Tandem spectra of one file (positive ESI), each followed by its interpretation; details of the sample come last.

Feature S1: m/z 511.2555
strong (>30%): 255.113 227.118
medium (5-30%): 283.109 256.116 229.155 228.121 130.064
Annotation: Likely formula C27H34N4O6 ([M+H]+, ion C27H35N4O6+). Retention 6.5 min.

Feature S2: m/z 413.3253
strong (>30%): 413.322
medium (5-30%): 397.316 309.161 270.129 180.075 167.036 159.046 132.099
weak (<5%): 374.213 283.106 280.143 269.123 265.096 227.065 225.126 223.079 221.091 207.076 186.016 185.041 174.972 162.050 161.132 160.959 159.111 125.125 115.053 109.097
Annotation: Low-mass fragments fit 161.132 C12H17+, 115.053 C9H7+. Retention 10.0 min.

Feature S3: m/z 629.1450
strong (>30%): 273.133 229.154 [C11H21N2O3+] 183.147 152.056 [C5H6N5O+] 97.030
medium (5-30%): 626.325 478.100 398.186 309.039 302.137 301.127 284.123 283.147 275.111 254.114 244.134 230.115 227.106 217.085 215.149 [C9H19N4O2+] 211.139 [C6H19N4O4+] 197.129 183.107 153.058 147.074 136.075 [C8H10NO+] 116.068 98.033
Annotation: Likely formula C20H25N10O12P ([M+H]+, ion C20H26N10O12P+). Estimated probability 0.75. Retention 6.7 min.
Possible structures for C20H25N10O12P [M+H]+ (probability): Nc1nc2c(ncn2C2OC(COP(=O)(O)OC3C(CO)OC(n4cnc5c(=O)[nH]c(N)nc54)C3O)C(O)C2O)c(=O)[nH]1, p=0.38; Nc1nc2c(ncn2C2OC(COP(=O)(O)OC3C(O)C(CO)OC3n3cnc4c(=O)[nH]c(N)nc43)C(O)C2O)c(=O)[nH]1, p=0.13; Nc1nc2c(ncn2C2OC(COP(=O)(O)OCC3OC(n4cnc5c(=O)[nH]c(N)nc54)C(O)C3O)C(O)C2O)c(=O)[nH]1, p=0.07; Nc1nc2c(ncn2C2OC(CO)C(OP(=O)(O)OC3C(CO)OC(n4cnc5c(=O)[nH]c(N)nc54)C3O)C2O)c(=O)[nH]1, p=0.04; Nc1nc2c(ncn2C2OC(C(O)P(=O)(O)OC3C(CO)OC(n4cnc5c(=O)[nH]c(N)nc54)C3O)C(O)C2O)c(=O)[nH]1, p=0.03; none of these, p=0.35

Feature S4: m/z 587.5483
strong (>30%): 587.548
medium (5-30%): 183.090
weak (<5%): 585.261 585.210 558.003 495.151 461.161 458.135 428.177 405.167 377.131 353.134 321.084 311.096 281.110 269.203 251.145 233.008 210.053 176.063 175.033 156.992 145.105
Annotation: The ion is C36H72N2NaO2+. Another ion of the same compound would help confirm this. Retention 11.5 min.

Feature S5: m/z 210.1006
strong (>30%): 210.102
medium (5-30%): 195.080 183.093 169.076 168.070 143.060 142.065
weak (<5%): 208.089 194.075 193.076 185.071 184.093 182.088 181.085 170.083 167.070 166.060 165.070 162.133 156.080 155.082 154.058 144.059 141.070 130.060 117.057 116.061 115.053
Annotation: Tentative composition C13H12N3+. Retention 6.9 min.

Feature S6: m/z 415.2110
strong (>30%): 119.085 [C9H11+]
medium (5-30%): 135.081 [C9H11O+] 120.089 107.086
weak (<5%): 299.187 269.103 256.119 244.112 225.125 221.137 220.135 180.092 173.094 159.093 147.067 142.086 140.107 103.054
Annotation: Likely formula C24H30O6 ([M+H]+, ion C24H31O6+). Estimated probability 0.83. Retention 7.5 min.

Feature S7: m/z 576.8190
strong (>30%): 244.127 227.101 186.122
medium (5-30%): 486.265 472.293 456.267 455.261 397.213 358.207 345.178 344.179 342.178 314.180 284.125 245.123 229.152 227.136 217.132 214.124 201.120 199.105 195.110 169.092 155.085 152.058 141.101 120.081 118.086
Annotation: Low-mass fragments fit 155.085 C12H11+, 120.081 C8H10N+, 118.086 C5H12NO2+. Possible markers: 120.081 (phenylalanine immonium). Retention 6.5 min.

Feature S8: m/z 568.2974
strong (>30%): 338.134 [C15H20N3O6+] 197.128 [C10H17N2O2+] 169.133 [C9H17N2O+]
medium (5-30%): 409.207 [C19H29N4O6+] 339.136 329.227 328.223 [C16H30N3O4+] 292.129 [C14H18N3O4+] 255.097 [C11H15N2O5+] 241.081 [C10H13N2O5+] 231.170 [C11H23N2O3+] 230.114 213.087 [C9H13N2O4+] 195.075 [C9H11N2O3+] 170.136
weak (<5%): 437.203 229.156 227.101 198.133 167.081 [C8H11N2O2+]
Annotation: Likely formula C26H41N5O9 ([M+H]+, ion C26H42N5O9+). Likely class: Polypeptides. Estimated probability 0.80. Retention 5.3 min.

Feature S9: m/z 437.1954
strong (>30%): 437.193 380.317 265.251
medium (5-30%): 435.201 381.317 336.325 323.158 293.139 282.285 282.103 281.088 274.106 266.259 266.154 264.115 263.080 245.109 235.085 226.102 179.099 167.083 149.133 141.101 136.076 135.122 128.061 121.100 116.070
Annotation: Low-mass fragments fit 121.100 C9H13+, 116.070 C5H10NO2+. Retention 7.7 min.

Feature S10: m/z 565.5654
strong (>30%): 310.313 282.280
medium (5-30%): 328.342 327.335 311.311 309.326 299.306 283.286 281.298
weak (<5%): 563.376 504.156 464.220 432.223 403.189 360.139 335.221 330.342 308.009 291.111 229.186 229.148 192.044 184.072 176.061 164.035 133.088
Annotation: The ion is C36H73N2O2+. This scan alone may not settle the call. Retention 11.3 min.

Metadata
Sample origin: Staphylococcus aureus
MS platform: maXis
Treatment: monoculture
Material: culture supernatant
Extract: methanol-water (4:1)
Strain: JE2
Time: day 9
Medium: BHI broth, anaerobic
Project: C.acnes and S.aureus BHI coculture
Accession: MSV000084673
